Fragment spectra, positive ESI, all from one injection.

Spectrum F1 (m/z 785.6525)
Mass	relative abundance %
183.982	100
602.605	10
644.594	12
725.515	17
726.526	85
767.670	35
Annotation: Composition C45H90N2O6P+; not identified further. A better scan would help confirm this. Some main peaks are unassigned, so the spectrum may be mixed. Observed at 60.2 min.

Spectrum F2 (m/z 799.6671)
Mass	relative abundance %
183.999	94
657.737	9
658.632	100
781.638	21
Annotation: Ion formula probably C46H92N2O6P+. A better scan would help confirm this. Observed at 60.2 min.

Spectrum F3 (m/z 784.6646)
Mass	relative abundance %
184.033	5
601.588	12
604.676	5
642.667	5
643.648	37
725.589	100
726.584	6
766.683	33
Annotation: Composition C46H90NO8+; not identified further. A better scan would help confirm this. Observed at 60.2 min.

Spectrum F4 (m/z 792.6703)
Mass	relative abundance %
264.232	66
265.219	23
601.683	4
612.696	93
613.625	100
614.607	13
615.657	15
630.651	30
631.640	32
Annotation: Composition C48H90NO7+; not identified further. A better scan would help confirm this. Observed at 60.3 min.

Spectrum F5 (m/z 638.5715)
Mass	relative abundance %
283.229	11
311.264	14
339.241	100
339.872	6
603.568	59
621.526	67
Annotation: Ion formula probably C39H76NO5+. Some main peaks are unassigned, so the spectrum may be mixed. Observed at 60.3 min.

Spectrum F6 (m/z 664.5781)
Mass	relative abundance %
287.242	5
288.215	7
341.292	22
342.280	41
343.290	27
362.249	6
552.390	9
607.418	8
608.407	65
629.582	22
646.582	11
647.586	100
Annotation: Ion formula probably C41H76NO5+. What was isolated is the M+2 isotope of that ion. Observed at 60.5 min.

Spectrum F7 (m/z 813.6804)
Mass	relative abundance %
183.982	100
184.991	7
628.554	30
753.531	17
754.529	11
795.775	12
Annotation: Ion formula probably C47H94N2O6P+. A better scan would help confirm this. Some main peaks are unassigned, so the spectrum may be mixed. Observed at 60.6 min.

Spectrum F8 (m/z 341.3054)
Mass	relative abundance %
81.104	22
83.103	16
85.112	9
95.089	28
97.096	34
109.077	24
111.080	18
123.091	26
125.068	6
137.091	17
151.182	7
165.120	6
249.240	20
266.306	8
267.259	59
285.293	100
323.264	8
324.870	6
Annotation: Ion formula probably C21H41O3+. A better scan would help confirm this. Some main peaks are unassigned, so the spectrum may be mixed. Observed at 60.6 min.

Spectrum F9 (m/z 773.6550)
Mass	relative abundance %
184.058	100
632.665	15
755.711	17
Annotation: Ion formula probably C44H90N2O6P+. A better scan would help confirm this. Some main peaks are unassigned, so the spectrum may be mixed. Observed at 60.6 min.

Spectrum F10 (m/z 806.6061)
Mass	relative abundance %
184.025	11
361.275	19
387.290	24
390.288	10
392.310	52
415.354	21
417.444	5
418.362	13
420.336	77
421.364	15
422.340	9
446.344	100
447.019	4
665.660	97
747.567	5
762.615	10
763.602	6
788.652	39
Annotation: Ion formula probably C47H85NO7P+. Observed at 60.7 min.

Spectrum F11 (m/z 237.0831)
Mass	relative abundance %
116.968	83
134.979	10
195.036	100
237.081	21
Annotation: Likely calcium adduct ion: CaC8H21O3S+. (p = 0.93). Observed at 60.7 min.

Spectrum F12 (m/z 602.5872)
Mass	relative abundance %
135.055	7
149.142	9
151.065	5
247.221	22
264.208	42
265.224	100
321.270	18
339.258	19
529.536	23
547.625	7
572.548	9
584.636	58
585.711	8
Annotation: Composition C40H76NO2+; not identified further. A better scan would help confirm this. Some main peaks are unassigned, so the spectrum may be mixed. Observed at 60.7 min.

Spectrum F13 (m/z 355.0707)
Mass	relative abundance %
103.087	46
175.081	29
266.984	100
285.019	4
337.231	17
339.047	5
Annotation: Likely siloxane background ion. A better scan would help confirm this. (p = 0.93). Observed at 61.0 min.

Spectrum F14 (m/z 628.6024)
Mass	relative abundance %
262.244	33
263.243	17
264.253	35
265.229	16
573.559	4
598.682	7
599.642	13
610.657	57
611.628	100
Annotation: Composition C42H78NO2+; not identified further. A better scan would help confirm this. Some main peaks are unassigned, so the spectrum may be mixed. Observed at 61.0 min.

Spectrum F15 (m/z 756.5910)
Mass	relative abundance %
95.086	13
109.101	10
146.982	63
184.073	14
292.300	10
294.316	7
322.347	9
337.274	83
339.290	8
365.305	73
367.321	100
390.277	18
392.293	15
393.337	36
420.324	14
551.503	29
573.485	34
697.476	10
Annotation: Ion formula probably C43H83NO7P+. (p = 0.69). Observed at 61.1 min.
Peak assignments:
95.086 C7H11+
109.101 C8H13+
184.073 C5H15NO4P+
292.300 C20H38N+
294.316 C20H40N+
322.347 C22H44N+
337.274 C21H37O3+
339.290 C21H39O3+
365.305 C23H41O3+
367.321 C23H43O3+
390.277 C20H41NO4P+
392.293 C20H43NO4P+
393.337 C25H45O3+
420.324 C22H47NO4P+
551.503 C35H67O4+
573.485 C37H65O4+

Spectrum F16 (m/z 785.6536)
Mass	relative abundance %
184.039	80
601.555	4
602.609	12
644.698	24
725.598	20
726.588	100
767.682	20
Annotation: Ion formula probably C45H90N2O6P+. A better scan would help confirm this. (p = 0.73). Observed at 61.3 min.
Peak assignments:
184.039 C11H6NO2+
725.598 C42H82N2O5P+

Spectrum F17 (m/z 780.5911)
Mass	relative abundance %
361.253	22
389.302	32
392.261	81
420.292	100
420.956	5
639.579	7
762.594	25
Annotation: Lipid PE O-40:5 (C45H82NO7P, [M+H]+); chains and positions are not fixed. A better scan would help confirm this. (p = 0.91). Observed at 61.3 min.
Peak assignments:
361.253 C26H33O+
392.261 C26H34NO2+
420.292 C28H38NO2+

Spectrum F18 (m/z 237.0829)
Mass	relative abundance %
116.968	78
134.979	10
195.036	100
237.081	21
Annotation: Likely calcium adduct ion: CaC8H21O3S+. (p = 0.93). Observed at 61.7 min.

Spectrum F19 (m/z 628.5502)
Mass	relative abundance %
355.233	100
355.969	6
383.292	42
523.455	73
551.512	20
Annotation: Composition C37H74NO6+; not identified further. A better scan would help confirm this. Some main peaks are unassigned, so the spectrum may be mixed. Observed at 61.8 min.

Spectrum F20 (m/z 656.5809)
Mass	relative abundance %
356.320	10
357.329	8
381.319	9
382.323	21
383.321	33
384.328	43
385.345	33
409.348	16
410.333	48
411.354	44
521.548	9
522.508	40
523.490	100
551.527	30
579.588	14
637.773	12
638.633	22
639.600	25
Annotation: Ion formula probably C39H78NO6+. Observed at 61.8 min.

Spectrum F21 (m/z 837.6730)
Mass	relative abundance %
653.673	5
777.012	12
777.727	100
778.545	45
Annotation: Ion formula probably C47H93N2NaO6P+. What was isolated is the M+2 isotope of that ion. Observed at 61.9 min.

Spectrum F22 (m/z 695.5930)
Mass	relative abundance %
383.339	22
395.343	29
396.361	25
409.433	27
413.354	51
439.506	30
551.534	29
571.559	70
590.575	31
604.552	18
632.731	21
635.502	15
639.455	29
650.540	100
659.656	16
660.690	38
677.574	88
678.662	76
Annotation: Ion formula probably C41H79N2O6+. This ion alone may not settle the call. Observed at 62.0 min.

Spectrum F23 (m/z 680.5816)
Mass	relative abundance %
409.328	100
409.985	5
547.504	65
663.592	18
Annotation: Composition C41H78NO6+; not identified further. A better scan would help confirm this. Observed at 62.1 min.

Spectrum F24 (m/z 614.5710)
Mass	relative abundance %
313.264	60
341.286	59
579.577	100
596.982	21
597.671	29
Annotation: Ion formula probably C37H76NO5+. A better scan would help confirm this. Some main peaks are unassigned, so the spectrum may be mixed. Observed at 62.4 min.

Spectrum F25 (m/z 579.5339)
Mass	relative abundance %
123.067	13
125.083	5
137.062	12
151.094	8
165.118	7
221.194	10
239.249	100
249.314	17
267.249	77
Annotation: Composition C37H71O4+; not identified further. A better scan would help confirm this. Observed at 62.4 min.

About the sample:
Species: Mus musculus
MS platform: LTQ Orbitrap Velos Pro
Preparation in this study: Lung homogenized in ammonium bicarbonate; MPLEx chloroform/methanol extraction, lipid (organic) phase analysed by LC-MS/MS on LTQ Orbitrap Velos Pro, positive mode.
Material: lung
Method: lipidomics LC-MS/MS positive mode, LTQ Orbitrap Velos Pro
Time: 1 days
Data set: Mouse lung lipidomics response to a wild type infectious clone of H7N9 Influenza virus and mutants
